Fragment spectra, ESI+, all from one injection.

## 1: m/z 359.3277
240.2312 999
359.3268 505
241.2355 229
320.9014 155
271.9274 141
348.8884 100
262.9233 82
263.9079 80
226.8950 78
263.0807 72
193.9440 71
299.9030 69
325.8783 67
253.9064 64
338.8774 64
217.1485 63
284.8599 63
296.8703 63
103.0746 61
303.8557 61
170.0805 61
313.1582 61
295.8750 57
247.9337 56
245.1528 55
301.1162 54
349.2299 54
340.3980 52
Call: [M]+ of C20H43N2O3; a weak lead is CCCCCCCCCCCC(=O)NCCC[N+](C)(C)CC(O)CO or something close to it. A better scan would help confirm this. Retention time: 4.5 min.
Structure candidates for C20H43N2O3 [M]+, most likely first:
  66% CCCCCCCCCCCC(=O)NCCC[N+](C)(C)CC(O)CO
  34% none of these

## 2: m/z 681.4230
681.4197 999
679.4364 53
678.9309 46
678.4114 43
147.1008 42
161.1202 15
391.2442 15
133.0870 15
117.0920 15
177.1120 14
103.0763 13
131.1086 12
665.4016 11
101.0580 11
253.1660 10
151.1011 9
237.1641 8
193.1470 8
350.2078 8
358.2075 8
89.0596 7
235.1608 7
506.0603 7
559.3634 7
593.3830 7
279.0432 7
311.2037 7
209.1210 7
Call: Fragments with one fitting formula: 131.1086 C7H15O2+, 89.0596 C4H9O2+. Retention time: 5.4 min.

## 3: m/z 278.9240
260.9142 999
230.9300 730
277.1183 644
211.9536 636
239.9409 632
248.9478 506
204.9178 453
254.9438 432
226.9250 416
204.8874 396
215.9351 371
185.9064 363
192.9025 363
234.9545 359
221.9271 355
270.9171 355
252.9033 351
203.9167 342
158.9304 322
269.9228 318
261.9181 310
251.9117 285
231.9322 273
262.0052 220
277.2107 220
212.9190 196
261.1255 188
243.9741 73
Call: Mass differences fit H2O to 260.9142, HCN to 251.9117. Retention time: 1.6 min.

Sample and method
Organism: Homo sapiens
MS platform: maXis
Material: facial skin swab
Extract: ethanol-water 1:1
Method: C18 reverse phase, ESI positive, maXis
Clinical group: healthy
Title: Shiseido skin samples
